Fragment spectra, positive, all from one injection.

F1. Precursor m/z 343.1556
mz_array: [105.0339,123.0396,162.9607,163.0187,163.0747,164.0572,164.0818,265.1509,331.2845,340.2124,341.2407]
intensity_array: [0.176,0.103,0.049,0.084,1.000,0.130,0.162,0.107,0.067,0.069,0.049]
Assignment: Fragments: 163.0747 C10H11O2+, 105.0339 C7H5O+. [M+H]+ of C20H22O5; best candidate, uncertain: Di(propylene glycol) dibenzoate, CC(COCC(C)OC(=O)c1ccccc1)OC(=O)c1ccccc1. Class: Benzene and substituted derivatives. Estimated probability 0.59. Retention time: 454 s.
Possible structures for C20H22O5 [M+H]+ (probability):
- Di(propylene glycol) dibenzoate, CC(COCC(C)OC(=O)c1ccccc1)OC(=O)c1ccccc1 (59%)
- 2-(2-benzoyloxypropoxy)propyl benzoate, CC(COC(=O)c1ccccc1)OCC(C)OC(=O)c1ccccc1 (11%)
- 3-(3-benzoyloxypropoxy)propyl benzoate, O=C(OCCCOCCCOC(=O)c1ccccc1)c1ccccc1 (10%)
- 2-(1-benzoyloxypropan-2-yloxy)propyl benzoate, CC(COC(=O)c1ccccc1)OC(C)COC(=O)c1ccccc1 (9%)
- not listed (11%)

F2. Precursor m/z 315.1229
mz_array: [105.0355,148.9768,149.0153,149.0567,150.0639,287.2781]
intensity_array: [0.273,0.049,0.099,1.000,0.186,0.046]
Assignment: The ion is C18H19O5+. A better scan would help confirm this. Some main peaks are unassigned, so the spectrum may be mixed. Retention time: 442 s.

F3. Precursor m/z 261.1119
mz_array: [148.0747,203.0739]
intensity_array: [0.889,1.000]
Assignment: The ion is C13H18NaO4+. Another ion of the same compound would help confirm this. Retention time: 462 s.

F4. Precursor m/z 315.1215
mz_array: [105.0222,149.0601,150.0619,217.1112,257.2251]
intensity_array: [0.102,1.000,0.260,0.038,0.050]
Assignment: [M+H]+ of C18H18O5; probably Diethylene glycol dibenzoate, O=C(OCCOCCOC(=O)c1ccccc1)c1ccccc1 or a near isomer. Estimated probability 0.89. Retention time: 475 s.
Possible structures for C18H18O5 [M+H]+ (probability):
- Diethylene glycol dibenzoate, O=C(OCCOCCOC(=O)c1ccccc1)c1ccccc1 (44%)
- not listed (56%)

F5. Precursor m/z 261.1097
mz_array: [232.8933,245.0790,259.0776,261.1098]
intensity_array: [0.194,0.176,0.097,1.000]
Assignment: Best ion formula, uncertain: C15H17O4+. Possibly formed in the source. Retention time: 429 s.

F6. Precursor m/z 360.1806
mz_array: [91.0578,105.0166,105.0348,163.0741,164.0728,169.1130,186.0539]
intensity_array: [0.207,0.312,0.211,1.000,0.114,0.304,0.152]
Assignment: [M+NH4]+ of C20H22O5; probably Di(propylene glycol) dibenzoate, CC(COCC(C)OC(=O)c1ccccc1)OC(=O)c1ccccc1 or a near isomer. A better scan would help confirm this. Estimated probability 0.79. Retention time: 419 s.
Possible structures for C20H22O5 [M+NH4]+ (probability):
- Di(propylene glycol) dibenzoate, CC(COCC(C)OC(=O)c1ccccc1)OC(=O)c1ccccc1 (46%)
- 2-(2-benzoyloxypropoxy)propyl benzoate, CC(COC(=O)c1ccccc1)OCC(C)OC(=O)c1ccccc1 (19%)
- 2-(1-benzoyloxypropan-2-yloxy)propyl benzoate, CC(COC(=O)c1ccccc1)OC(C)COC(=O)c1ccccc1 (9%)
- 3-(3-benzoyloxypropoxy)propyl benzoate, O=C(OCCCOCCCOC(=O)c1ccccc1)c1ccccc1 (8%)
- not listed (18%)

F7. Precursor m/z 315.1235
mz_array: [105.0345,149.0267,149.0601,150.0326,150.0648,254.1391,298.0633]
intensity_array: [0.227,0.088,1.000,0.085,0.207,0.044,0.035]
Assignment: Peaks explained: 149.0601 C9H9O2+, 105.0345 C7H5O+. Likely Diethylene glycol dibenzoate, O=C(OCCOCCOC(=O)c1ccccc1)c1ccccc1 (C18H18O5, [M+H]+). Estimated probability 0.88. Retention time: 440 s.
Possible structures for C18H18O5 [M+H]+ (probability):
- Diethylene glycol dibenzoate, O=C(OCCOCCOC(=O)c1ccccc1)c1ccccc1 (88%)
- not listed (12%)

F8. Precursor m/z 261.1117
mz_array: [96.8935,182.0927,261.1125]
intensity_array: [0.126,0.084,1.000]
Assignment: Best ion formula, uncertain: C13H18NaO4+. Another ion of the same compound would help confirm this. Retention time: 430 s.

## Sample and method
Acquired on: maXis
Run type: blank
Method: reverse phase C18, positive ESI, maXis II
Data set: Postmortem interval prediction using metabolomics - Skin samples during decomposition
